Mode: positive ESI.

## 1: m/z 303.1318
picco 165.0068: 100 = C5H6KN2O2+
picco 225.0100: 56
picco 146.9963: 16 = C5H4KN2O+
picco 167.0042: 14
picco 166.0074: 13
picco 122.9247: 13
picco 137.0121: 12 = C4H6KN2O+
picco 84.0809: 12 = C5H10N+
picco 226.0120: 11
picco 227.0069: 10
Annotation: Tentative composition C11H24KN2O5+. This ion alone may not settle the call. RT 0.3 min.

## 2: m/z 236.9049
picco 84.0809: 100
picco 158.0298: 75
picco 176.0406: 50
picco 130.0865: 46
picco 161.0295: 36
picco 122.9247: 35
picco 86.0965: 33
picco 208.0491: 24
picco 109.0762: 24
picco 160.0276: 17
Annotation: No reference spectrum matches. Formula: undetermined. RT 0.2 min.

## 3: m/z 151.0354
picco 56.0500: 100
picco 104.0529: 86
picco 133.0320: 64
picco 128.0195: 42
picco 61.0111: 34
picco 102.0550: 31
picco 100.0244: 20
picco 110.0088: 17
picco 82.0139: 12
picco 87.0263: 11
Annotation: Reads as magnesium adduct ion (MgC5H7N2O2+). This scan alone may not settle the call. RT 0.3 min.

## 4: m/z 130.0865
picco 84.0808: 100 = C5H10N+ loss of CH2O2
picco 84.0445: 47 = C4H6NO+ loss of C2H6O
picco 108.0165: 44
picco 130.0865: 41 = C6H12NO2+ (precursor)
picco 109.0151: 12
picco 85.0842: 6
Annotation: Tentatively Pipecolic acid, O=C(O)C1CCCCN1 (C6H11NO2, [M+H]+). Class: Carboxylic acids and derivatives. RT 0.3 min.
Possible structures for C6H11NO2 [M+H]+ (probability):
- Pipecolic acid, O=C(O)C1CCCCN1, p=0.67
- none of these, p=0.33

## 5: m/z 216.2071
picco 128.1072: 100 = C7H14NO+ loss of C4H12N2
picco 72.0810: 83 = C4H10N+
picco 116.0707: 69
picco 216.2070: 59 = C11H26N3O+ (precursor)
picco 199.1808: 40 = C11H23N2O+ loss of NH3
picco 74.0603: 29 = C3H8NO+
picco 70.0654: 28 = C4H8N+
picco 86.0965: 27 = C5H12N+
picco 84.0808: 15 = C5H10N+
picco 157.0110: 15
Annotation: Ion C11H26N3O+, likely [M+H]+ of C11H25N3O; structure open. This scan alone may not settle the call. RT 0.3 min.

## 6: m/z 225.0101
picco 165.0068: 100 = C5H6KN2O2+ loss of C2H4S
picco 137.0121: 26 = C4H6KN2O+ loss of C3H4OS
picco 146.9963: 20 = C5H4KN2O+ loss of C2H6OS
picco 166.0074: 14
picco 167.0040: 9 = C5H8KN2S+ loss of C2H2O2
picco 183.0175: 8
picco 225.0100: 6 = C7H10KN2O2S+ (precursor)
picco 119.0014: 5 = C4H4KN2+
picco 155.0224: 5 = C4H8KN2O2+ loss of C3H2S
picco 138.0126: 3
Annotation: Tentative composition C7H10KN2O2S+. RT 0.3 min.

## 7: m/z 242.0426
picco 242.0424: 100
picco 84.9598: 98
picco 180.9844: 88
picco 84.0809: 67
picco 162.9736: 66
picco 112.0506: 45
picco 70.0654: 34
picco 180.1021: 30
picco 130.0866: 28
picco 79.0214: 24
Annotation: The ion is C8H13KNO5+. This ion alone may not settle the call. RT 0.3 min.

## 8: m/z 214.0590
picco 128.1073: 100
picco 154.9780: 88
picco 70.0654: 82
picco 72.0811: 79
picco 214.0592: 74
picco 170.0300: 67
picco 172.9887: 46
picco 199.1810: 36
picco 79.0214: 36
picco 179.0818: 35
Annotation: Tentative composition C6H13KN3O3+. This scan alone may not settle the call. Some main peaks are unassigned, so the spectrum may be mixed. RT 0.3 min.

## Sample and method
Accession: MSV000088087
